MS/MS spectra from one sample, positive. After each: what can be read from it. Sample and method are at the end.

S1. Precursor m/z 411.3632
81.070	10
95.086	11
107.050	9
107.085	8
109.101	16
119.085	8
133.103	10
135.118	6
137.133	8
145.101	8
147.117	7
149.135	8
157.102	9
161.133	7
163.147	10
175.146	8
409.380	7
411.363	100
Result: Tentative composition C29H47O+. Estimated probability 0.87. tR 636 s.
Fragment ions: 81.070 C6H9+; 95.086 C7H11+; 107.050 C7H7O+; 107.085 C8H11+; 109.101 C8H13+; 119.085 C9H11+; 135.118 C10H15+; 137.133 C10H17+; 145.101 C11H13+; 147.117 C11H15+; 157.102 C12H13+; 161.133 C12H17+; 411.363 C29H47O+ (precursor)
Ranked candidates for C29H46O [M+H]+: C=C(CCC(C)C1CC1C)C1CCC2C3CC=C4CC(O)CCC4(C)C3CCC12C: 7%; C=C(C)C(C=CC(C)C1CCC2C3=C(CCC21C)C1(C)CCC(O)CC1CC3)CC: 7%; C=C(C(C)C)C1CC1C(C)C1CCC2C3CC=C4CC(O)CCC4(C)C3CCC12C: 7%; Stigmasta-7,22E,25-trien-3beta-ol, C=C(C)C(C=CC(C)C1CCC2C3=CCC4CC(O)CCC4(C)C3CCC21C)CC: 6%; 22-Dehydroclerosterol, C=C(C)C(C=CC(C)C1CCC2C3CC=C4CC(O)CCC4(C)C3CCC12C)CC: 3%; something else: 70%

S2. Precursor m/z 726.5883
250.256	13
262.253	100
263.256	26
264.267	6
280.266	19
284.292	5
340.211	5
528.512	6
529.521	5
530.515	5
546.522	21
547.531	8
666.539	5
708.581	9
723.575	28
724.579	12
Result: A weak lead: HexCer 36:2;O2, C42H79NO8, [M+H]+. Estimated probability 0.63. tR 641 s.
Fragment ions: 262.253 C18H32N+; 340.211 C18H30NO5+; 529.521 C33H69O4+; 530.515 C32H68NO4+; 546.522 C36H68NO2+; 708.581 C42H78NO7+

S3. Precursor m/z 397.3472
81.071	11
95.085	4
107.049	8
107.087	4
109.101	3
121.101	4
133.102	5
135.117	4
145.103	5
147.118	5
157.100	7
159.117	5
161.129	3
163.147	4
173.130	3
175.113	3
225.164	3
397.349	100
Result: Likely formula C28H44O ([M+H]+, ion C28H45O+). Estimated probability 0.70. tR 654 s.
Fragment ions: 81.071 C6H9+; 95.085 C7H11+; 107.049 C7H7O+; 107.087 C8H11+; 109.101 C8H13+; 121.101 C9H13+; 133.102 C10H13+; 135.117 C10H15+; 147.118 C11H15+; 159.117 C12H15+; 175.113 C12H15O+; 225.164 C17H21+; 397.349 C28H45O+ (precursor)
Ranked candidates for C28H44O [M+H]+: campesta-3,5-dien-7-one, CC(C)C(C)CCC(C)C1CCC2C3C(=O)C=C4C=CCCC4(C)C3CCC12C: 10%; something else: 90%

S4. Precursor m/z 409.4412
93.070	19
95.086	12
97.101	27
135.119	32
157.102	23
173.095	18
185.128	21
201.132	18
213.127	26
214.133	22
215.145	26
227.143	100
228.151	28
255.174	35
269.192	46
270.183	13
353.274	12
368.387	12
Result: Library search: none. Formula: undetermined. Fragments with one fitting formula: 157.102 C12H13+, 97.101 C7H13+, 95.086 C7H11+, 93.070 C7H9+. tR 654 s.

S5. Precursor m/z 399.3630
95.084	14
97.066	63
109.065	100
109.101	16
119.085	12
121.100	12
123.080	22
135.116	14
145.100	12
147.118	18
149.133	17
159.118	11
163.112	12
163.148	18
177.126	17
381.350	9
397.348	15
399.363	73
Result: Tentatively campest-4-en-3-one, CC(C)C(C)CCC(C)C1CCC2C3CCC4=CC(=O)CCC4(C)C3CCC12C (C28H46O, [M+H]+). Likely class: Steroids and steroid derivatives. Estimated probability 0.67. tR 658 s.
Fragment ions: 97.066 C6H9O+; 109.065 C7H9O+; 109.101 C8H13+; 119.085 C9H11+; 121.100 C9H13+; 123.080 C8H11O+; 135.116 C10H15+; 145.100 C11H13+; 147.118 C11H15+; 149.133 C11H17+; 159.118 C12H15+; 163.112 C11H15O+; 163.148 C12H19+; 399.363 C28H47O+ (precursor)
Ranked candidates for C28H46O [M+H]+: campest-4-en-3-one, CC(C)C(C)CCC(C)C1CCC2C3CCC4=CC(=O)CCC4(C)C3CCC12C: 67%; CCC(C)CCCC(C)C1CCC2C3CCC4=CC(=O)CCC4(C)C3CCC12C: 3%; something else: 30%

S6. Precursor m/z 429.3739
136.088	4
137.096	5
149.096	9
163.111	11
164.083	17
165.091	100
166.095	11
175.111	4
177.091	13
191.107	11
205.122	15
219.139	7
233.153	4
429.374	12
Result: Likely formula C29H48O2 ([M+H]+, ion C29H49O2+). Estimated probability 0.74. tR 662 s.
Fragment ions: 137.096 C9H13O+; 149.096 C10H13O+; 163.111 C11H15O+; 164.083 C10H12O2+•; 165.091 C10H13O2+; 175.111 C12H15O+; 177.091 C11H13O2+; 191.107 C12H15O2+; 205.122 C13H17O2+; 219.139 C14H19O2+; 429.374 C29H49O2+ (precursor)
Ranked candidates for C29H48O2 [M+H]+: C=C(C)CCCC(C)CCCC(C)CCCC1(C)CCc2c(C)c(O)c(C)c(C)c2O1: 30%; C=C(C)C(CCC(C)CCCC(C)C)CCC1(C)CCc2c(C)c(O)c(C)c(C)c2O1: 3%; something else: 67%

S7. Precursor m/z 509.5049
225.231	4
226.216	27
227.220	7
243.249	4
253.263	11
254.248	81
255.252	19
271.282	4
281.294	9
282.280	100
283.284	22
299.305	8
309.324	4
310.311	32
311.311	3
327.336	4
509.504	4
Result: [M+H]+ of C32H64N2O2; a weak lead is N-[2-(tetradecanoylamino)ethyl]hexadecanamide, CCCCCCCCCCCCCCCC(=O)NCCNC(=O)CCCCCCCCCCCCC or something close to it. Estimated probability 0.50. tR 665 s.
Fragment ions: 226.216 C14H28NO+; 253.263 C16H33N2+; 254.248 C16H32NO+; 281.294 C18H37N2+; 282.280 C18H36NO+; 299.305 C18H39N2O+; 310.311 C20H40NO+; 327.336 C20H43N2O+; 509.504 C32H65N2O2+ (precursor)
Ranked candidates for C32H64N2O2 [M+H]+: N-[2-(tetradecanoylamino)ethyl]hexadecanamide, CCCCCCCCCCCCCCCC(=O)NCCNC(=O)CCCCCCCCCCCCC: 50%; something else: 50%

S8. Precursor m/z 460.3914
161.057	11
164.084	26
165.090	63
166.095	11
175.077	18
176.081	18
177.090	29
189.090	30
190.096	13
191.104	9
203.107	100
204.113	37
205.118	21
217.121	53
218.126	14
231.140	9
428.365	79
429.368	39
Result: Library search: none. Candidate ion formulas, none certain: C28H50N3O2+ 0.25. Neutral losses: CH4O to 428.365. tR 676 s.

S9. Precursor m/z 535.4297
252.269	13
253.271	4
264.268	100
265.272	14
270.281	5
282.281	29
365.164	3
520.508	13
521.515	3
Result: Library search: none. Candidate ion formulas, none certain: C32H59N2O2S+ 0.09. tR 677 s.

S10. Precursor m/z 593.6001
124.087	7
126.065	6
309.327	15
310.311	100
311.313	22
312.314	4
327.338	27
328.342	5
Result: [M+H]+ of C38H76N2O2; probably CCCCCCCCCCCCCCCCCC(=O)NCCNC(=O)CCCCCCCCCCCCCCCCC or a near isomer. Estimated probability 0.75. tR 685 s.
Fragment ions: 309.327 C20H41N2+; 310.311 C20H40NO+; 327.338 C20H43N2O+
Ranked candidates for C38H76N2O2 [M+H]+: CCCCCCCCCCCCCCCCCC(=O)NCCNC(=O)CCCCCCCCCCCCCCCCC: 75%; something else: 25%

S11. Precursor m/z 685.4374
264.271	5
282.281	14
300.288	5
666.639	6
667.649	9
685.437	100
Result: Composition C42H63NaO4P+; not identified further. Another ion of the same compound would help confirm this. tR 705 s.

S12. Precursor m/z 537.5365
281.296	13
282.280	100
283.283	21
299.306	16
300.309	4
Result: [M+H]+ of C34H68N2O2; a weak lead is N-[2-(hexadecanoylamino)ethyl]hexadecanamide, CCCCCCCCCCCCCCCC(=O)NCCNC(=O)CCCCCCCCCCCCCCC or something close to it. Likely class: Fatty Acyls. Estimated probability 0.68. tR 709 s.
Fragment ions: 281.296 C18H37N2+; 282.280 C18H36NO+; 299.306 C18H39N2O+
Ranked candidates for C34H68N2O2 [M+H]+: N-[2-(hexadecanoylamino)ethyl]hexadecanamide, CCCCCCCCCCCCCCCC(=O)NCCNC(=O)CCCCCCCCCCCCCCC: 68%; something else: 32%

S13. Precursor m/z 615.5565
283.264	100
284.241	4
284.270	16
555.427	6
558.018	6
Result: [M+H]+ of C37H74O6; probably CCCCCCCCCCCCCCCC(=O)OCCOCCOCCOCCOCCCCCCCCCCCCC or a near isomer. Estimated probability 0.72. tR 731 s.
Fragment ions: 283.264 C18H35O2+
Ranked candidates for C37H74O6 [M+H]+: CCCCCCCCCCCCCCCC(=O)OCCOCCOCCOCCOCCCCCCCCCCCCC: 72%; something else: 28%

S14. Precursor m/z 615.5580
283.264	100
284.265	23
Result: [M+H]+ of C37H74O6; probably CCCCCCCCCCCCCCCC(=O)OCCOCCOCCOCCOCCCCCCCCCCCCC or a near isomer. Estimated probability 0.72. tR 732 s.
Fragment ions: 283.264 C18H35O2+
Ranked candidates for C37H74O6 [M+H]+: CCCCCCCCCCCCCCCC(=O)OCCOCCOCCOCCOCCCCCCCCCCCCC: 72%; something else: 28%

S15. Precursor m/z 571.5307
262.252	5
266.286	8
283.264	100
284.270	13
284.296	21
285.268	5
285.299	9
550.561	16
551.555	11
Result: [M+H]+ of C35H70O5; a weak lead is 2-[2-(2-tridecoxyethoxy)ethoxy]ethyl hexadecanoate, CCCCCCCCCCCCCCCC(=O)OCCOCCOCCOCCCCCCCCCCCCC or something close to it. Estimated probability 0.70. tR 741 s.
Fragment ions: 283.264 C18H35O2+
Ranked candidates for C35H70O5 [M+H]+: 2-[2-(2-tridecoxyethoxy)ethoxy]ethyl hexadecanoate, CCCCCCCCCCCCCCCC(=O)OCCOCCOCCOCCCCCCCCCCCCC: 70%; something else: 30%

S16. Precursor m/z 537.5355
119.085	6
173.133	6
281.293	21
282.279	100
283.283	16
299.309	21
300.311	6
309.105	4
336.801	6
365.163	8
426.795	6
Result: [M+H]+ of C34H68N2O2; a weak lead is N-[2-(hexadecanoylamino)ethyl]hexadecanamide, CCCCCCCCCCCCCCCC(=O)NCCNC(=O)CCCCCCCCCCCCCCC or something close to it. This scan alone may not settle the call. Estimated probability 0.70. tR 742 s.
Fragment ions: 119.085 C9H11+; 173.133 C13H17+; 282.279 C18H36NO+
Ranked candidates for C34H68N2O2 [M+H]+: N-[2-(hexadecanoylamino)ethyl]hexadecanamide, CCCCCCCCCCCCCCCC(=O)NCCNC(=O)CCCCCCCCCCCCCCC: 70%; something else: 30%

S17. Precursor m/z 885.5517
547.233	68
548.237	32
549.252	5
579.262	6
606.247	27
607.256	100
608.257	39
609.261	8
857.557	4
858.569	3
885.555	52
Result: Likely formula C55H72N4O6 ([M+H]+, ion C55H73N4O6+). Estimated probability 0.90. tR 769 s.
Fragment ions: 547.233 C33H31N4O4+; 549.252 C33H33N4O4+; 579.262 C34H35N4O5+; 606.247 C35H34N4O6+•; 607.256 C35H35N4O6+; 885.555 C55H73N4O6+ (precursor)
Ranked candidates for C55H72N4O6 [M+H]+: C=CC1=C(C)C2=NC1=CC1=NC(=C(CC)C1=CO)C=c1[nH]c3c(c1C)C(=O)C(C(=O)OC)C=3C1=NC(=C2)C(C)C1CCC(=O)OCC=C(C)CCCC(C)CCCC(C)CCCC(C)C: 30%; C=CC1=C(C)C2=NC1=CC1=NC(=CC3=NC4=C(C5=NC(=C2)C(C)C5CCC(=O)OCC=C(C)CCCC(C)CCCC(C)CCCC(C)C)C(O)(C(=O)OC)C(=O)C4=C3C)C(CC)=C1C: 7%; C=CC1=C2C=C3N=C(C=c4[nH]c5c(c4C)C(=O)C(C(=O)OC)C=5C4=NC(=CC(=N2)C1=CO)C(C)C4CCC(=O)OCC=C(C)CCCC(C)CCCC(C)CCCC(C)C)C(CC)=C3C: 4%; something else: 59%

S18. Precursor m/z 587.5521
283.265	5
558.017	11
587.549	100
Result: Composition C36H72N2NaO2+; not identified further. Another ion of the same compound would help confirm this. tR 770 s.

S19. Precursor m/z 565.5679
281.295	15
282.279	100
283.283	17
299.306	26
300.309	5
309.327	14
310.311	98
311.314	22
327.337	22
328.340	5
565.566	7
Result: [M+H]+ of C36H72N2O2; probably N-[2-(hexadecanoylamino)ethyl]octadecanamide, CCCCCCCCCCCCCCCCCC(=O)NCCNC(=O)CCCCCCCCCCCCCCC or a near isomer. Estimated probability 0.73. tR 771 s.
Fragment ions: 281.295 C18H37N2+; 282.279 C18H36NO+; 299.306 C18H39N2O+; 309.327 C20H41N2+; 310.311 C20H40NO+; 327.337 C20H43N2O+; 565.566 C36H73N2O2+ (precursor)
Ranked candidates for C36H72N2O2 [M+H]+: N-[2-(hexadecanoylamino)ethyl]octadecanamide, CCCCCCCCCCCCCCCCCC(=O)NCCNC(=O)CCCCCCCCCCCCCCC: 73%; something else: 27%

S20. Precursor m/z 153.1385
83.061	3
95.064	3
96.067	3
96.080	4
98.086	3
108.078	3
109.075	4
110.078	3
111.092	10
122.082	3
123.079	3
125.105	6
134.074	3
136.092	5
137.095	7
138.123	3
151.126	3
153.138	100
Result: Composition C9H17N2+; not identified further. tR 790 s.

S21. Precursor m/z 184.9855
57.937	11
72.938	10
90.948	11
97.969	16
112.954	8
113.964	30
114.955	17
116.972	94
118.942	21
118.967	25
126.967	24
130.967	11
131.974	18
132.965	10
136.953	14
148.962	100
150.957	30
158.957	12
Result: Likely inorganic or metal-containing ion. Estimated probability 0.80. tR 794 s.

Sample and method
Species: Homo sapiens
MS platform: maXis
Study design: Untargeted LC-MS/MS metabolomics of human fecal samples extracted with methanol.
Preparation in this study: Standard methanol extraction of feces; C18 reversed-phase UHPLC; Bruker maXis Impact Q-TOF, positive mode LC-MS/MS.
Material: feces
Method: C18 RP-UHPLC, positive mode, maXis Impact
Extract: methanol
Study: DDW fecal samples
